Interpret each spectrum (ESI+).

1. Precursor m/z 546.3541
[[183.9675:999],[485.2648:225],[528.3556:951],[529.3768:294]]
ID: Composition C28H53NO7P+; not identified further. A better scan would help confirm this. Some main peaks are unassigned, so the spectrum may be mixed. Retention time: 993 s.

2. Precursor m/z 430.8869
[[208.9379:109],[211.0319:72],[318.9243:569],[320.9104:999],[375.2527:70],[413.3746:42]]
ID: Likely inorganic or metal-containing ion. A better scan would help confirm this. Retention time: 1007 s.

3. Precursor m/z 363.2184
[[142.1589:61] C9H20N+,[149.0231:50],[166.0416:54] C9H9ClN+,[177.0466:42] C11H10Cl+,[178.0415:305] C10H9ClN+,[204.0571:194] C12H11ClN+,[222.0679:65] C12H13ClNO+,[233.0837:999] C13H14ClN2+,[251.0467:53],[264.1511:251] C16H23ClN+ loss of C5H9NO,[327.2423:58] C21H31N2O+ loss of HCl,[345.2088:484] C21H30ClN2+ loss of H2O,[346.1930:86] C21H29ClNO+ loss of NH3,[363.2193:480] C21H32ClN2O+ precursor]
ID: Likely formula C21H31ClN2O ([M+H]+, ion C21H32ClN2O+). Retention time: 1023 s.

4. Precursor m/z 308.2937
[[95.0854:840] C7H11+,[97.1010:420] C7H13+,[109.1010:737] C8H13+,[114.0910:275] C6H12NO+,[119.0853:239] C9H11+,[121.1008:375] C9H13+,[123.1165:382] C9H15+,[133.1010:325] C10H13+,[135.1166:387] C10H15+,[147.1165:300] C11H15+,[161.1321:243] C12H17+,[273.2570:948] C20H33+ loss of H2O + NH3,[291.2676:999] C20H35O+ loss of NH3,[308.2937:668] C20H38NO+ precursor]
ID: Probably FA 20:2 amide, C20H37NO, as [M+H]+. Retention time: 979 s.

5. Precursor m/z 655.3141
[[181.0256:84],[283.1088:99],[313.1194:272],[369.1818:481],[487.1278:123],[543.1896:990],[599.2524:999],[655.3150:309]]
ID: Neutral losses: C4H8 to 599.2524. Formula candidates: C40H44N2NaO5+ (score 0.25, explains 98%). Retention time: 1013 s.

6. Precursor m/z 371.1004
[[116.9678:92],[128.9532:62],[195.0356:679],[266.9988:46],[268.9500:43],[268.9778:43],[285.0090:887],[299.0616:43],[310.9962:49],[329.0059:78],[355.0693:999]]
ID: Likely siloxane background ion. Retention time: 996 s.

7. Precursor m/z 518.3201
[[146.9815:999] C2H5NaO4P+,[313.2730:699] C19H37O3+,[459.2469:880] C21H41NaO7P+ loss of C3H9N,[518.3209:172] C24H50NNaO7P+ precursor]
ID: A weak lead: LPC 16:0, C24H50NO7P, [M+Na]+. Retention time: 1011 s.

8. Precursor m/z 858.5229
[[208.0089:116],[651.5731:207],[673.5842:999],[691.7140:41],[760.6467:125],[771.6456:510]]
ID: Composition C46H78NNaO10P+; not identified further. A better scan would help confirm this. Retention time: 1008 s.

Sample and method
Organism: Mus musculus
Mass spectrometer: LTQ Orbitrap Velos
Strain: C57BL/6J
Time: 2 days
Extract: MPLEx chloroform/methanol, lipid phase
Treatment: West Nile virus E218A mutant
Method: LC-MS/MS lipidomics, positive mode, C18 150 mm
Material: brain cortex
Project: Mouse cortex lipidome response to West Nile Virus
Tags: omics, lipidomics, WNV
Repository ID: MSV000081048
